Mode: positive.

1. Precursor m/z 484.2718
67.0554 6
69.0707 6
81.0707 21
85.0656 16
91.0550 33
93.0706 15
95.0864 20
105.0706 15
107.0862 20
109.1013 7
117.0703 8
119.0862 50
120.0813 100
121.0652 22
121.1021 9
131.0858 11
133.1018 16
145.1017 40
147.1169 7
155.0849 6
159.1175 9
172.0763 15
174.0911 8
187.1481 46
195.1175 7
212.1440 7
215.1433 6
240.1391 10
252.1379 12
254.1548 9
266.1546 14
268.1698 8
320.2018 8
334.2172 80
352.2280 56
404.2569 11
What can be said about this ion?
Peaks explained: 352.2280 C23H30NO2+, 334.2172 C23H28NO+, 120.0813 C8H10N+, 119.0862 C9H11+. Likely formula C28H37NO6 ([M+H]+, ion C28H38NO6+). RT = 4.1 min

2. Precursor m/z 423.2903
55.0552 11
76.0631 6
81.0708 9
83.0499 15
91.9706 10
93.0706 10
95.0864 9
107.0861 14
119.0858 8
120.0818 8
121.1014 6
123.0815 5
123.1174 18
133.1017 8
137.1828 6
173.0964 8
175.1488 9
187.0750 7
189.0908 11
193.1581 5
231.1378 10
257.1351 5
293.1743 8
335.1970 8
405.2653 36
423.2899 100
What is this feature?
Low-mass fragments fit 123.1174 C9H15+, 107.0861 C8H11+, 93.0706 C7H9+, 83.0499 C5H7O+, 55.0552 C4H7+. RT = 3.9 min

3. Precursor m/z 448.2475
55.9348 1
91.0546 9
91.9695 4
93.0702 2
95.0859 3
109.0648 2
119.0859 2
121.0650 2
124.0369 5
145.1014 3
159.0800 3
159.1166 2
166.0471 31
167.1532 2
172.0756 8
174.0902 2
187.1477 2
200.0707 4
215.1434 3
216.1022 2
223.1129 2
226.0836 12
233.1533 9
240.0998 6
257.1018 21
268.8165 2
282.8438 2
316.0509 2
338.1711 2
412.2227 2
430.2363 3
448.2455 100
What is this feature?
Candidate ion formulas, none certain: C20H38N3O6S+ (score 0.23, explains 93%). Losses from the precursor: H2O to 430.2363. Low-mass fragments fit 159.1166 C12H15+, 145.1014 C11H13+, 95.0859 C7H11+, 93.0702 C7H9+, 91.0546 C7H7+. Commonly read as 91.0546 (benzyl or tropylium), though other structures fit. RT = 3.6 min

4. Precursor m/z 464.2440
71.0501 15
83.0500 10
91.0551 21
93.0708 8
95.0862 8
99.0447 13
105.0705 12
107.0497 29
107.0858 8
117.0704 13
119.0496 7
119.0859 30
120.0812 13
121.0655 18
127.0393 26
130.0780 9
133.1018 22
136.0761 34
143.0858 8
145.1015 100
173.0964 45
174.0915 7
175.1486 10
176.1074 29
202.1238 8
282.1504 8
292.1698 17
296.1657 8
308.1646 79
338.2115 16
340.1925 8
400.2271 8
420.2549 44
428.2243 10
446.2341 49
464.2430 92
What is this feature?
Peaks explained: 308.1646 C20H22NO2+, 145.1015 C11H13+. Likely formula C28H33NO5 ([M+H]+, ion C28H34NO5+). Class: Isoindoles and derivatives. RT = 3.9 min

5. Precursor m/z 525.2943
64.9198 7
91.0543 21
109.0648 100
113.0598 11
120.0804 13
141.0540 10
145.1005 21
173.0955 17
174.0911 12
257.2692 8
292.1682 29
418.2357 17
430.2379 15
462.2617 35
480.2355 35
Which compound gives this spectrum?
Tentative composition C30H41N2O6+. This scan alone may not settle the call. RT = 3.9 min

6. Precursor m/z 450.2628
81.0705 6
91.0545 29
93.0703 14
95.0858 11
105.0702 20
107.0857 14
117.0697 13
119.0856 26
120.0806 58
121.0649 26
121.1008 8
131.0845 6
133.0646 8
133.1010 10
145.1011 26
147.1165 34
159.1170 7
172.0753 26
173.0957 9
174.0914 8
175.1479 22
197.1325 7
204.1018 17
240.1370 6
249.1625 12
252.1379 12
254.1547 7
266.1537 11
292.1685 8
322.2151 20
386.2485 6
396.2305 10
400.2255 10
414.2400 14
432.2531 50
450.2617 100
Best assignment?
Candidate ion formulas, none certain: C28H36NO4+ (score 0.53, explains 92%); C21H41NO7P+ (score 0.44, explains 100%). Under C28H36NO4+: peaks explained: 432.2531 C28H34NO3+, 147.1165 C11H15+, 120.0806 C8H10N+. Losses from the precursor: H2O to 432.2531, 3 H2O to 396.2305, CH2O2 + H2O to 386.2485. RT = 3.8 min

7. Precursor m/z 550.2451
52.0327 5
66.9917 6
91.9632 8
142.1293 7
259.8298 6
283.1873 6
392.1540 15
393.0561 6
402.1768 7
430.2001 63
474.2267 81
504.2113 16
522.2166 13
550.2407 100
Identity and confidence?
Likely formula C29H37NO8 ([M+Na]+, ion C29H37NNaO8+). This scan alone may not settle the call. RT = 3.7 min.
Ranked candidates for C29H37NO8 [M+Na]+: COC(=O)OC12C(=O)NC(Cc3ccccc3)C1C(C)C1(C)OC1C2C=CCC(C)C(=O)C(C)(O)CC=O: 0.29; Cytochalasin Z19, C=C1C(C)C2C(Cc3ccccc3)NC(=O)C2(OC(=O)OC)C(C=CCC(C)C(=O)C(C)(O)CC=O)C1O: 0.07; not listed: 0.64

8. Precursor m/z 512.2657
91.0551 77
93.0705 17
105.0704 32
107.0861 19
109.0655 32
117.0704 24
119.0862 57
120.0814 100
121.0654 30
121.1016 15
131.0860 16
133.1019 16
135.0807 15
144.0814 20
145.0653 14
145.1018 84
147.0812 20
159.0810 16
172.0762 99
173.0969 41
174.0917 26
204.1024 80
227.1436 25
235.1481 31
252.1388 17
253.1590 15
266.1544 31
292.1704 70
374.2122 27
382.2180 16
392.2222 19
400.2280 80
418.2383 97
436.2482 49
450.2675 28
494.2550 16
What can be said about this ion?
Fragment formulas: 418.2383 C27H32NO3+, 172.0762 C11H10NO+, 145.1018 C11H13+, 120.0814 C8H10N+. Likely formula C29H37NO7 ([M+H]+, ion C29H38NO7+). Class: Isoindoles and derivatives. RT = 4.0 min

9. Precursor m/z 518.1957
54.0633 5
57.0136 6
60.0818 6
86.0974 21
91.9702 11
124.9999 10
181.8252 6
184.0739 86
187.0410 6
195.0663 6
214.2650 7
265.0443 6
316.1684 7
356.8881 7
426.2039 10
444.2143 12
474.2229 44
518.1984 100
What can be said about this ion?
Low-mass fragments fit 86.0974 C5H12N+, 60.0818 C3H10N+. RT = 4.0 min

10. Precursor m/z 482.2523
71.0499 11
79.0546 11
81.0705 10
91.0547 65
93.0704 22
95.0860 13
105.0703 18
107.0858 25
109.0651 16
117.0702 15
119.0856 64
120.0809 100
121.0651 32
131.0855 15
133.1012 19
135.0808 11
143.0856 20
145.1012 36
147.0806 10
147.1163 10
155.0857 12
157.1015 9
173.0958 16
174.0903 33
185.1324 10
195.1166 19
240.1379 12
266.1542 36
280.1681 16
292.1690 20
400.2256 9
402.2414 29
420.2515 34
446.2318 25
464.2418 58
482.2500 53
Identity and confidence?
Candidate ion formulas, none certain: C21H41NO9P+ (score 0.48, explains 100%); C28H36NO6+ (score 0.45, explains 100%). Losses from the precursor: H2O to 464.2418, 2 H2O to 446.2318. Low-mass fragments fit 145.1012 C11H13+, 120.0809 C8H10N+, 119.0856 C9H11+, 107.0858 C8H11+, 91.0547 C7H7+. Commonly read as 120.0809 (phenylalanine immonium), 91.0547 (benzyl or tropylium), though other structures fit. RT = 3.6 min

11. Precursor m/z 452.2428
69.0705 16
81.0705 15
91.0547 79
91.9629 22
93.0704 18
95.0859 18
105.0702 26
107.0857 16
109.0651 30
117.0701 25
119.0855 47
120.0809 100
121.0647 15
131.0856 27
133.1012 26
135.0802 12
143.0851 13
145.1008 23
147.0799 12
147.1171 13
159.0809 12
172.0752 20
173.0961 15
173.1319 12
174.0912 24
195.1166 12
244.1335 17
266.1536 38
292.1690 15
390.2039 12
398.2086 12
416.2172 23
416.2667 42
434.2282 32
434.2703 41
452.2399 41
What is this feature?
Tentative composition C27H34NO5+. Possibly formed in the source. RT = 3.7 min

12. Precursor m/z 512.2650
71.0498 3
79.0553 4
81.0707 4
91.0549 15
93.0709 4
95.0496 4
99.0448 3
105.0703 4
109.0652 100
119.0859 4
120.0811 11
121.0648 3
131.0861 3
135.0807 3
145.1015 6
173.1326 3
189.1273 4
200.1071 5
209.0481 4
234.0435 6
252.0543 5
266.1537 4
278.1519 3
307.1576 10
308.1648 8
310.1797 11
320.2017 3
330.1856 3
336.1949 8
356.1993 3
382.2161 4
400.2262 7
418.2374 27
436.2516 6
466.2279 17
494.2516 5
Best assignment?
Main product ions: 418.2374 C27H32NO3+, 109.0652 C7H9O+, 91.0549 C7H7+. Likely formula C29H37NO7 ([M+H]+, ion C29H38NO7+). RT = 3.7 min

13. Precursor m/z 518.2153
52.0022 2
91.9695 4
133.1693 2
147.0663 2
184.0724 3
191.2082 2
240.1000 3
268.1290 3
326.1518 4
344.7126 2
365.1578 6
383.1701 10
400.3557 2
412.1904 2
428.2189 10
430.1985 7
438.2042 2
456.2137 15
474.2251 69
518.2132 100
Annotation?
Main product ions: 474.2251 C27H33NNaO5+, 430.1985 C25H29NNaO4+, 365.1578 C17H26NaO7+, 326.1518 C21H21NNaO+. Likely formula C28H33NO7 ([M+Na]+, ion C28H33NNaO7+). RT = 3.7 min.
Ranked candidates for C28H33NO7 [M+Na]+: Cytochalasine, CC1CC=CC2C3OC3(C)C(C)C3C(Cc4ccccc4)NC(=O)C23OC(=O)OC=CC(C)(O)C1=O: 0.30; CC1=C2C(Cc3ccccc3)NC(=O)C23OC(=O)OC=CC(C)(O)C(=O)C(C)CC=CC3C(O)C1C: 0.24; not listed: 0.46

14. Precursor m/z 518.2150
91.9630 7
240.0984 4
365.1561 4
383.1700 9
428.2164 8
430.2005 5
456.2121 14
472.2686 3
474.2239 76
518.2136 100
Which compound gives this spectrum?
Likely formula C28H33NO7 ([M+Na]+, ion C28H33NNaO7+). RT = 3.8 min.
Ranked candidates for C28H33NO7 [M+Na]+: Cytochalasine, CC1CC=CC2C3OC3(C)C(C)C3C(Cc4ccccc4)NC(=O)C23OC(=O)OC=CC(C)(O)C1=O: 0.30; CC1=C2C(Cc3ccccc3)NC(=O)C23OC(=O)OC=CC(C)(O)C(=O)C(C)CC=CC3C(O)C1C: 0.24; not listed: 0.46

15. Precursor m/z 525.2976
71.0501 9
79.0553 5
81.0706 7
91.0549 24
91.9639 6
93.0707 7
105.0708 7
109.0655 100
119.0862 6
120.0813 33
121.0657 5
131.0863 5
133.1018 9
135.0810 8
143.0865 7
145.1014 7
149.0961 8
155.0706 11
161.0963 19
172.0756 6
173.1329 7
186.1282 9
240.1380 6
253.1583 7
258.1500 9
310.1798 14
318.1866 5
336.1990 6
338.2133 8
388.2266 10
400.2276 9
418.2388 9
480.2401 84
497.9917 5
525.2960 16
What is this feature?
Assigned ions: 480.2401 C28H34NO6+, 310.1798 C20H24NO2+, 161.0963 C11H13O+, 120.0813 C8H10N+, 109.0655 C7H9O+, 91.0549 C7H7+. Tentative composition C30H41N2O6+. RT = 4.0 min

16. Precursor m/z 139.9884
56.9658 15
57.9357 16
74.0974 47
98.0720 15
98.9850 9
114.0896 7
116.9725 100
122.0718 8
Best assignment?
Reads as inorganic or metal-containing ion. This scan alone may not settle the call. RT = 3.8 min

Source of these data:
Organism or sample type: Solanum tuberosum
Acquired on: Orbitrap
Sample: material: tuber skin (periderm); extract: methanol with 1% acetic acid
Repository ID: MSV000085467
